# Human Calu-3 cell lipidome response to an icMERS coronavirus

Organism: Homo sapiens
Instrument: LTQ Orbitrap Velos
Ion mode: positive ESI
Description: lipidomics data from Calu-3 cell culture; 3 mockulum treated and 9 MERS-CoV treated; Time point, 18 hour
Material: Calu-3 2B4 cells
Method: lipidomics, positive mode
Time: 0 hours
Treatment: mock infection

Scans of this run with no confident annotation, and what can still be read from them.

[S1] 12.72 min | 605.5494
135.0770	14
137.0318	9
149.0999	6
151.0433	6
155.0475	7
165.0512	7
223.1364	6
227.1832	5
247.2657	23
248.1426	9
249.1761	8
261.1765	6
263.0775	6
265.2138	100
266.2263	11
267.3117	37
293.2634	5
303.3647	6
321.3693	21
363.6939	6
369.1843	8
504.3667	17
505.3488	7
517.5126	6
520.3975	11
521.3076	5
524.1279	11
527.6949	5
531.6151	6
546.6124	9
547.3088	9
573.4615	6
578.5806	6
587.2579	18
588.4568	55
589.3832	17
Ion formula C39H73O4+; adduct and structure open. This scan alone may not settle the call. Much of the strong signal is not assigned to this ion.

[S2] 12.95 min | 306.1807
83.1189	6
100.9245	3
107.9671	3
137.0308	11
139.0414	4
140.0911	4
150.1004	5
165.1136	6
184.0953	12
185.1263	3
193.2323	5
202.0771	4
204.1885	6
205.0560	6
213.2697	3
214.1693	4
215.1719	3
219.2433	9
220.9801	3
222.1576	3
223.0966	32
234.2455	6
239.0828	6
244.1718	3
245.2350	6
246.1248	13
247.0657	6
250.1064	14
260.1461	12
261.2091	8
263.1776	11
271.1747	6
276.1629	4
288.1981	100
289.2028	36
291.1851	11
Ion formula probably C16H24N3O3+. This scan alone may not settle the call. Much of the strong signal is not assigned to this ion.

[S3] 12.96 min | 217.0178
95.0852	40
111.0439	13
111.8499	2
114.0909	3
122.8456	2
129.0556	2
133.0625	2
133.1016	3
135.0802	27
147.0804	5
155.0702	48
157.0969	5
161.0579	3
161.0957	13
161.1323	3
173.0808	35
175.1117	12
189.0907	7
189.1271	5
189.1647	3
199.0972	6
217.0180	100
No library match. Formula: undetermined. Low-mass fragments fit 111.0439 C6H7O2+.

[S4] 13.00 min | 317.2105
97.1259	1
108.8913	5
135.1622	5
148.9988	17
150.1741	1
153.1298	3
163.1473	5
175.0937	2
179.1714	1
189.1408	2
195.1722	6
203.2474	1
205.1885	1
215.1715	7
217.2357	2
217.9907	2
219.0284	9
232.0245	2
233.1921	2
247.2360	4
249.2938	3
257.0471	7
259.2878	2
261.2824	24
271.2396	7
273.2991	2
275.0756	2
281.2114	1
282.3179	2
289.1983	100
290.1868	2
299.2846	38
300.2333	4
Ion formula C20H29O3+; adduct and structure open. This scan alone may not settle the call. Much of the strong signal is not assigned to this ion.

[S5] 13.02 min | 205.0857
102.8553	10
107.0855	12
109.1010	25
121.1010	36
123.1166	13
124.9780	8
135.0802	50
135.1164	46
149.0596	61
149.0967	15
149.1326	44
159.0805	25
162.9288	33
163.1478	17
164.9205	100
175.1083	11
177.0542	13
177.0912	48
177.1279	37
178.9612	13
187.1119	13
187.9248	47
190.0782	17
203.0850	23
Ion formula probably C12H13O3+. This spectrum alone may not be enough to confirm it.

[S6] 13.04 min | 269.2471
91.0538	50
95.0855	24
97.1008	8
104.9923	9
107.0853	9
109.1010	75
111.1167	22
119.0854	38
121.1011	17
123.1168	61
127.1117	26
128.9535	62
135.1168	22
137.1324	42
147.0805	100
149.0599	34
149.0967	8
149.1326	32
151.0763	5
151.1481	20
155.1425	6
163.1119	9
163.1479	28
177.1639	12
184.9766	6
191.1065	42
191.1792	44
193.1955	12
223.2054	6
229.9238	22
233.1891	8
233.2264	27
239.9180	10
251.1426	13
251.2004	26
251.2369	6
Likely formula C17H32O2 ([M+H]+, ion C17H33O2+). Confidence 0.83.
Annotated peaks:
- m/z 251.2369 C17H31O+
- m/z 233.2264 C17H29+
- m/z 223.2054 C15H27O+
- m/z 193.1955 C14H25+
- m/z 191.1792 C14H23+
- m/z 155.1425 C10H19O+
- m/z 151.1481 C11H19+
- m/z 137.1324 C10H17+
- m/z 135.1168 C10H15+
- m/z 127.1117 C8H15O+
- m/z 123.1168 C9H15+
- m/z 121.1011 C9H13+
- m/z 119.0854 C9H11+
- m/z 111.1167 C8H15+
- m/z 109.1010 C8H13+
- m/z 107.0853 C8H11+
- m/z 97.1008 C7H13+
- m/z 95.0855 C7H11+
- m/z 91.0538 C7H7+

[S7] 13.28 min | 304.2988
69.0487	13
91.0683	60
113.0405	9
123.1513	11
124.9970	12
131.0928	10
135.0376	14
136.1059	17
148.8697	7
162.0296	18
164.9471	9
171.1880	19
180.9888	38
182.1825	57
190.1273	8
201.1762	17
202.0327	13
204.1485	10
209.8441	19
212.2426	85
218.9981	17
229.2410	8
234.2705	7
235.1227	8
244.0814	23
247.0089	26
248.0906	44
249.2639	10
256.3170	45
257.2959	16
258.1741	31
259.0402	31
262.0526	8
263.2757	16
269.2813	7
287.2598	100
Ion formula probably C21H38N+. Much of the strong signal is not assigned to this ion.

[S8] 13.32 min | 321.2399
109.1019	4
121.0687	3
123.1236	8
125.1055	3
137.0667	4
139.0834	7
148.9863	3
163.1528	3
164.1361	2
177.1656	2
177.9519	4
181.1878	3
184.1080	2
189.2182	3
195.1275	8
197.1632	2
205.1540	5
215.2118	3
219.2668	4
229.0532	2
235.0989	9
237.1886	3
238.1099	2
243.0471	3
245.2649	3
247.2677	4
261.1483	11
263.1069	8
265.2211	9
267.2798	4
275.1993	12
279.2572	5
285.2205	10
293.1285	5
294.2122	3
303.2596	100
Ion formula probably C18H34NaO3+. This ion alone may not settle the call. Much of the strong signal is not assigned to this ion.

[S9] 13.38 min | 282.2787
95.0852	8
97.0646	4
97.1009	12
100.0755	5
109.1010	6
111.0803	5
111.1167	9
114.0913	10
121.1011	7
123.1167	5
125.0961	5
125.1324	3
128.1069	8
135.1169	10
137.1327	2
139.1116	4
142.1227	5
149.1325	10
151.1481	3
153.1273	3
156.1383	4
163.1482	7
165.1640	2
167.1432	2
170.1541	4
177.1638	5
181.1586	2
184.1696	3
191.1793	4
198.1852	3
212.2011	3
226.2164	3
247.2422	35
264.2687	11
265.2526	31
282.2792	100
A weak lead: FA 18:1 amide, C18H35NO, [M+H]+. Confidence 0.61.
Annotated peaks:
- m/z 282.2792 C18H36NO+ (precursor)
- m/z 265.2526 C18H33O+
- m/z 264.2687 C18H34N+
- m/z 247.2422 C18H31+
- m/z 226.2164 C14H28NO+
- m/z 212.2011 C13H26NO+
- m/z 198.1852 C12H24NO+
- m/z 184.1696 C11H22NO+
- m/z 181.1586 C12H21O+
- m/z 170.1541 C10H20NO+
- m/z 167.1432 C11H19O+
- m/z 165.1640 C12H21+
- m/z 156.1383 C9H18NO+
- m/z 153.1273 C10H17O+
- m/z 151.1481 C11H19+
- m/z 149.1325 C11H17+
- m/z 142.1227 C8H16NO+
- m/z 139.1116 C9H15O+
- m/z 137.1327 C10H17+
- m/z 135.1169 C10H15+
- m/z 128.1069 C7H14NO+
- m/z 125.1324 C9H17+
- m/z 125.0961 C8H13O+
- m/z 123.1167 C9H15+
- m/z 121.1011 C9H13+
- m/z 114.0913 C6H12NO+
- m/z 111.1167 C8H15+
- m/z 111.0803 C7H11O+
- m/z 109.1010 C8H13+
- m/z 100.0755 C5H10NO+
- m/z 97.1009 C7H13+
- m/z 97.0646 C6H9O+
- m/z 95.0852 C7H11+

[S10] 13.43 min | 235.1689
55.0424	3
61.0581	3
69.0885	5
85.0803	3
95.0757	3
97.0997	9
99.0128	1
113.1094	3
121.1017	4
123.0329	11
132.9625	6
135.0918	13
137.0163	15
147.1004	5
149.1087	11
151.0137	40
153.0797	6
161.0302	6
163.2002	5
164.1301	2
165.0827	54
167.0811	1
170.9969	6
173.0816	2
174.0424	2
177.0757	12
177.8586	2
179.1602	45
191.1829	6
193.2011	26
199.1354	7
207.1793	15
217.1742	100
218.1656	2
Ion formula C15H23O2+; adduct and structure open. This scan alone may not settle the call. Much of the strong signal is not assigned to this ion.

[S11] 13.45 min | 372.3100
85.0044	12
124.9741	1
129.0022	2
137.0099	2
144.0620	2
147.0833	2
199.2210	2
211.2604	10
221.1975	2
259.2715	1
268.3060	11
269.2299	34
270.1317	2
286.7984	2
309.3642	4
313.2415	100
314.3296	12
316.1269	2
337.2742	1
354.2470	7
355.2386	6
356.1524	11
Ion formula probably C21H42NO4+. Much of the strong signal is not assigned to this ion.

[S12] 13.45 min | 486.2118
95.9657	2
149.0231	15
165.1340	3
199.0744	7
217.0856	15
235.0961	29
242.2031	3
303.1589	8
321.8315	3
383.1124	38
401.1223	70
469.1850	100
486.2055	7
Likely formula C26H28O8 ([M+NH4]+, ion C26H32NO8+). Confidence 0.79.
Ranked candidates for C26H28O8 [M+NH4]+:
- CC1(C)COC(=O)c2cccc(c2)C(=O)OCC(C)(C)COC(=O)c2cccc(c2)C(=O)OC1 17%
- CC1(C)COC(=O)c2ccc(cc2)C(=O)OCC(C)(C)COC(=O)c2ccc(cc2)C(=O)OC1 16%
- O=C1OCCCCCOC(=O)c2ccc(cc2)C(=O)OCCCCCOC(=O)c2ccc1cc2 15%
- CC1(C)COC(=O)c2ccccc2C(=O)OCC(C)(C)COC(=O)c2ccccc2C(=O)OC1 4%
- something else 48%
Annotated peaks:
- m/z 469.1850 C26H29O8+
- m/z 401.1223 C21H21O8+
- m/z 383.1124 C21H19O7+
- m/z 303.1589 C18H23O4+
- m/z 235.0961 C13H15O4+
- m/z 217.0856 C13H13O3+
- m/z 199.0744 C13H11O2+
- m/z 149.0231 C8H5O3+

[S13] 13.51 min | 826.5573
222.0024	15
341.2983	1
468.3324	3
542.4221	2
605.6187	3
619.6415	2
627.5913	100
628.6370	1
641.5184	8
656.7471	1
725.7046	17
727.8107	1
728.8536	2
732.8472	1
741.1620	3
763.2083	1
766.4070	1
A weak lead: PS 37:1, C43H82NO10P, [M+Na]+. This ion alone may not settle the call. Confidence 0.61.
Annotated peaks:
- m/z 627.5913 C39H79O5+

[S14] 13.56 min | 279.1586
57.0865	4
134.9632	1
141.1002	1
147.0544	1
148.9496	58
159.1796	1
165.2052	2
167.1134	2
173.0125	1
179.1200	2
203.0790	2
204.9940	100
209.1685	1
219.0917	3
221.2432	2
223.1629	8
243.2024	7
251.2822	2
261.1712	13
Ion formula C16H23O4+; adduct and structure open. This scan alone may not settle the call. Much of the strong signal is not assigned to this ion.

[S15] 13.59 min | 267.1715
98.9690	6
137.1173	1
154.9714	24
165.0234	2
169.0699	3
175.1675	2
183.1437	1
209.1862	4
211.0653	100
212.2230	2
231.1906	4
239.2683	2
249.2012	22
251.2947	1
Ion formula probably C12H28O4P+. Much of the strong signal is not assigned to this ion.

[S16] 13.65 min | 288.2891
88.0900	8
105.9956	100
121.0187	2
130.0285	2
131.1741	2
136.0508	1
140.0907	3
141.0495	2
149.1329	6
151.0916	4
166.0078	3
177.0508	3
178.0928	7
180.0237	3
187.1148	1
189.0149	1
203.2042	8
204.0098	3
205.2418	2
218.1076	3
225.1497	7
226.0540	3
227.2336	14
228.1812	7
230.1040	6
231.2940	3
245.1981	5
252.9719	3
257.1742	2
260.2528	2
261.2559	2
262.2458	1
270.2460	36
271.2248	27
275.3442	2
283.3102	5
Ion formula probably C17H38NO2+. Much of the strong signal is not assigned to this ion.
